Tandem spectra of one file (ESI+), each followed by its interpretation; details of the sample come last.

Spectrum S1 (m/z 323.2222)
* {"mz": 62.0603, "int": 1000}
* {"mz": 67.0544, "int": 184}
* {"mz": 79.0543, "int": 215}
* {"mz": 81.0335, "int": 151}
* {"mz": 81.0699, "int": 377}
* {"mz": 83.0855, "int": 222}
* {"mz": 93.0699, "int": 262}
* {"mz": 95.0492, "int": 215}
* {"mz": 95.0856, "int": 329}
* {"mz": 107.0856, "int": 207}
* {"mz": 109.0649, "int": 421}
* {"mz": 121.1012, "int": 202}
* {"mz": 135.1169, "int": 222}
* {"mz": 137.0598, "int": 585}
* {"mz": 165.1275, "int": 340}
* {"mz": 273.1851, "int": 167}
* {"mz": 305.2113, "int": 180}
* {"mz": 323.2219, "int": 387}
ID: Composition C19H31O4+; not identified further. Estimated probability 0.99. It comes off at 5.9 min.
Peak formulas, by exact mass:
- 67.0544: C5H7+
- 79.0543: C6H7+
- 81.0335: C5H5O+
- 81.0699: C6H9+
- 83.0855: C6H11+
- 93.0699: C7H9+
- 95.0492: C6H7O+
- 95.0856: C7H11+
- 107.0856: C8H11+
- 109.0649: C7H9O+
- 135.1169: C10H15+
- 137.0598: C8H9O2+
- 165.1275: C11H17O+
- 273.1851: C18H25O2+ (loss of CH6O2)
- 305.2113: C19H29O3+ (loss of H2O)
- 323.2219: precursor

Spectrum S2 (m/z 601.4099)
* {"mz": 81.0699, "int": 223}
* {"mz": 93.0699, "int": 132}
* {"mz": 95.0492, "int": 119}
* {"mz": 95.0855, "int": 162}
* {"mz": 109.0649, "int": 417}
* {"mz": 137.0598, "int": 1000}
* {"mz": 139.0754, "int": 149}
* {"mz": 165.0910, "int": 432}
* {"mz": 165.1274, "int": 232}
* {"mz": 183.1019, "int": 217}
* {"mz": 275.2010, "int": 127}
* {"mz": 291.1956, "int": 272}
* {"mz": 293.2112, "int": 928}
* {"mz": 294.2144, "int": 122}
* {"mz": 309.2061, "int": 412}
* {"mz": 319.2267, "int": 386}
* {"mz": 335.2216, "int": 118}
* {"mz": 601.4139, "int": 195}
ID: Ion formula probably C36H57O7+. Estimated probability 0.56. It comes off at 6.0 min.
Peak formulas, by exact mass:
- 81.0699: C6H9+
- 93.0699: C7H9+
- 95.0492: C6H7O+
- 95.0855: C7H11+
- 109.0649: C7H9O+
- 137.0598: C8H9O2+
- 139.0754: C8H11O2+
- 165.0910: C10H13O2+
- 165.1274: C11H17O+
- 183.1019: C10H15O3+
- 275.2010: C18H27O2+
- 291.1956: C18H27O3+
- 293.2112: C18H29O3+
- 309.2061: C18H29O4+
- 319.2267: C20H31O3+
- 335.2216: C20H31O4+
- 601.4139: precursor

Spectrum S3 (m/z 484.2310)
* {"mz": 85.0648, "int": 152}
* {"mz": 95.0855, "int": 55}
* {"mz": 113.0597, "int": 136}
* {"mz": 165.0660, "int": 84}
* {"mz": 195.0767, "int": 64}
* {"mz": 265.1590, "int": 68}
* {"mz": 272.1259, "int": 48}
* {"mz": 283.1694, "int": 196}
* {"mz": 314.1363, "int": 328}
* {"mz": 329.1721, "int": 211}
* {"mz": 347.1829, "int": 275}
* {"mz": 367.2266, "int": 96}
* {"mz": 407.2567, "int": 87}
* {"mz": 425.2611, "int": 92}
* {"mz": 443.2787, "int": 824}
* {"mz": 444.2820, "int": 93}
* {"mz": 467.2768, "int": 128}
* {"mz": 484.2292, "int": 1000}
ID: Likely formula C25H35NO7 ([M+Na]+, ion C25H35NNaO7+). A better scan would help confirm this. Estimated probability 0.83. It comes off at 6.0 min.
Peak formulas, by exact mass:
- 85.0648: C5H9O+
- 95.0855: C7H11+
- 113.0597: C6H9O2+
- 265.1590: C19H21O+
- 272.1259: C14H19NNaO3+
- 283.1694: C19H23O2+
- 314.1363: C16H21NNaO4+
- 329.1721: C18H26NaO4+
- 347.1829: C18H28NaO5+
- 367.2266: C24H31O3+
- 484.2292: precursor

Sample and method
Organism: Alternaria
MS platform: Q Exactive
Material: fungal culture extract
Method: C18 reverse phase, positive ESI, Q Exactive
Extract: ethyl acetate
Time: 3 weeks
Title: Chemical and Genetic Fungal Diversity
Accession: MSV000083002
